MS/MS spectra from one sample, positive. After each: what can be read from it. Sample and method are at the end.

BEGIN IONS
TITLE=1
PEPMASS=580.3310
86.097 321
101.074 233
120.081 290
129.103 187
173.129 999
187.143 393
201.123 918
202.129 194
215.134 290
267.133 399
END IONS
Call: Best ion formula, uncertain: C28H46N5O8+. Observed at 3.9 min.
Annotated peaks: m/z 201.123 C9H17N2O3+ | m/z 173.129 C8H17N2O2+ | m/z 129.103 C6H13N2O+ | m/z 120.081 C8H10N+ | m/z 86.097 C5H12N+
Possible structures for C28H45N5O8 [M+H]+ (probability): CC(C)CC(NC(=O)C(CCCCN)NC(=O)C(C)O)C(=O)NC(C(=O)NC(Cc1ccccc1)C(=O)O)C(C)O (in silico) 4% | CCC(C)C(NC(=O)C(N)C(C)O)C(=O)NC(C(=O)NC(CCO)C(=O)NC(Cc1ccccc1)C(=O)O)C(C)C (in silico) 4% | CCC(C)C(NC(=O)C(N)C(C)O)C(=O)NC(C(=O)NC(CO)C(=O)NC(Cc1ccccc1)C(=O)O)C(C)CC (in silico) 3% | none of these 89%

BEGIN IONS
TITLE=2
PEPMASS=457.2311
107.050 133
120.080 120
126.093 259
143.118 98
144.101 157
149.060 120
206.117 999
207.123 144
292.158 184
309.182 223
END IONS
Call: By mass alone: 143.118 C7H15N2O+, 120.080 C8H10N+, 107.050 C7H7O+. Observed at 4.0 min.

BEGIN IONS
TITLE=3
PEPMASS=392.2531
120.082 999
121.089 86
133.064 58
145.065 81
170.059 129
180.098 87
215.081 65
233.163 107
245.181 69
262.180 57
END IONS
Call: Best ion formula, uncertain: C21H34N3O4+. Observed at 4.0 min.
Annotated peaks: m/z 262.180 C16H24NO2+ | m/z 215.081 C12H11N2O2+ | m/z 180.098 C5H14N3O4+ | m/z 145.065 C10H9O+ | m/z 120.082 C8H10N+
Possible structures for C21H33N3O4 [M+H]+ (probability): Phe-Leu-Leu, CC(C)CC(NC(=O)C(CC(C)C)NC(=O)C(N)Cc1ccccc1)C(=O)O 16% | Phe-Ile-Leu, CCC(C)C(NC(=O)C(N)Cc1ccccc1)C(=O)NC(CC(C)C)C(=O)O 4% | Phe-Leu-Ile, CCC(C)C(NC(=O)C(CC(C)C)NC(=O)C(N)Cc1ccccc1)C(=O)O 4% | Ile-Phe-Leu, CCC(C)C(N)C(=O)NC(Cc1ccccc1)C(=O)NC(CC(C)C)C(=O)O 3% | none of these 73%

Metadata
Sample origin: Mus musculus
Mass spectrometer: maXis 4G
Material: colon
Extract: methanol-water (7:3)
Treatment: glycocholic acid gavage
Study: Bile acids gavage experiment
Tags: bile acids, mice
Accession: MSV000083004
